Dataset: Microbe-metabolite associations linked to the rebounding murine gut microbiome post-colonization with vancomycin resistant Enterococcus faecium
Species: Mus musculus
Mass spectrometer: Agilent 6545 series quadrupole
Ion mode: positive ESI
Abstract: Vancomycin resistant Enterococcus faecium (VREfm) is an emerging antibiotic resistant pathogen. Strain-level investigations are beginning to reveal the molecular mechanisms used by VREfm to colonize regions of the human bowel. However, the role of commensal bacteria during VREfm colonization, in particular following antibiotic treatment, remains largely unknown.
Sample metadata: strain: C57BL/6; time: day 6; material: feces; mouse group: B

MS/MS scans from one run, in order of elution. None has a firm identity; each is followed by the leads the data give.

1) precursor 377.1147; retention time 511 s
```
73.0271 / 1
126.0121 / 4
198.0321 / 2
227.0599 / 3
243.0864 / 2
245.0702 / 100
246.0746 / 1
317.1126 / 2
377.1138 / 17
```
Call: Best ion formula, uncertain: C13H21N4O7S+. (p = 0.62).
Peak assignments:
- 126.0121 C4H4N3S+
- 245.0702 C8H13N4O3S+
- 377.1138 precursor

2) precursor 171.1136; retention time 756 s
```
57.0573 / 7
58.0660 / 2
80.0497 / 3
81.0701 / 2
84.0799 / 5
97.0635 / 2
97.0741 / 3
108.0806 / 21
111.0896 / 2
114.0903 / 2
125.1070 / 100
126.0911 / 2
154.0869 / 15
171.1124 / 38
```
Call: C8H15N2O2+; most likely C8H14N2O2 as [M+H]+. No structure assigned. Class: Carboxylic acids and derivatives. (p = 0.90).
Peak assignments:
- 84.0799 C5H10N+
- 108.0806 C7H10N+
- 125.1070 C7H13N2+
- 154.0869 C8H12NO2+
- 171.1124 precursor

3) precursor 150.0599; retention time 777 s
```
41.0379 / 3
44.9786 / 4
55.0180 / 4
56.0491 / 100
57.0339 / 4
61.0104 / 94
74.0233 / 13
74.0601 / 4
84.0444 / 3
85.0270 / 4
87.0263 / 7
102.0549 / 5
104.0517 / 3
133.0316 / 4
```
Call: Small ions: 102.0549 C4H8NO2+, 74.0233 C2H4NO2+, 56.0491 C3H6N+. No confident formula. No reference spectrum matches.

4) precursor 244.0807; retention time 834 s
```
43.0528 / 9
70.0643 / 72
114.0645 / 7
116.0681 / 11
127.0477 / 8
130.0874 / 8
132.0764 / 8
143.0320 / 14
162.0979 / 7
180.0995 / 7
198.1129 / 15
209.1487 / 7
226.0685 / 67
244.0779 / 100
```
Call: Tentatively N-acetylglucosamine, CC(=O)NC1C(O)OC(CO)C(O)C1O or a related isomer (C8H15NO6, [M+Na]+). Class: Organooxygen compounds. This ion alone may not settle the call. (p = 0.68).
Peak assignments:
- 70.0643 C4H8N+
- 143.0320 C4H8NaO4+
- 226.0685 C8H13NNaO5+
- 244.0779 precursor

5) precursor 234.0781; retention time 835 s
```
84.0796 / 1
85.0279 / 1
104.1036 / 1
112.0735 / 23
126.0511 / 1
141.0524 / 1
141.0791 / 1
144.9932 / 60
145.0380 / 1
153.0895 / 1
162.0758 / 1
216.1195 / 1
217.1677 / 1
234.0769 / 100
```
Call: C7H17NNaO4S+; most likely C7H17NO4S as [M+Na]+. No structure assigned. (p = 0.87).
Peak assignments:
- 112.0735 C4H11NNaO+
- 144.9932 C3H6NaO3S+
- 234.0769 precursor
Chance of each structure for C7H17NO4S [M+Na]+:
- C[N+](C)(CCO)CCCS(=O)(=O)[O-]: 50%
- something else: 50%

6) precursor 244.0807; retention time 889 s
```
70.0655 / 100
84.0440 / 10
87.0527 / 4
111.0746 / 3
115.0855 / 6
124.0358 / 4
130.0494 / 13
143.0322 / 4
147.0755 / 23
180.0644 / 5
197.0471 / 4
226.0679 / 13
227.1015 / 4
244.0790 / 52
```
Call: Mass differences fit H2O to 226.0679. Small ions: 130.0494 C5H8NO3+, 84.0440 C4H6NO+, 70.0655 C4H8N+. Commonly read as 70.0655 (proline immonium), though other structures fit. Tentative formulas, best first: C8H15NNaO6+ 0.28; C14H14NOS+ 0.13. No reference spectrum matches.

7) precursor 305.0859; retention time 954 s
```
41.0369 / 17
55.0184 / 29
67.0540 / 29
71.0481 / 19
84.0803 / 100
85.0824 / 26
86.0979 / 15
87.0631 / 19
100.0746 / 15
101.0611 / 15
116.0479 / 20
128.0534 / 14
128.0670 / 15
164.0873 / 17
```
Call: Small ions: 84.0803 C5H10N+, 67.0540 C5H7+. Commonly read as 84.0803 (lysine or pipecolate immonium), though other structures fit. No confident formula. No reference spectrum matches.

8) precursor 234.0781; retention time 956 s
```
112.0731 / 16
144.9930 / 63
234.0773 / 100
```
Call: C7H17NNaO4S+; most likely C7H17NO4S as [M+Na]+. No structure assigned. Class: Organic sulfonic acids and derivatives. (p = 0.99).
Peak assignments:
- 112.0731 C4H11NNaO+
- 144.9930 C3H6NaO3S+
- 234.0773 precursor
Chance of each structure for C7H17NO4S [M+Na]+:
- C[N+](C)(CCO)CCCS(=O)(=O)[O-]: 54%
- something else: 46%
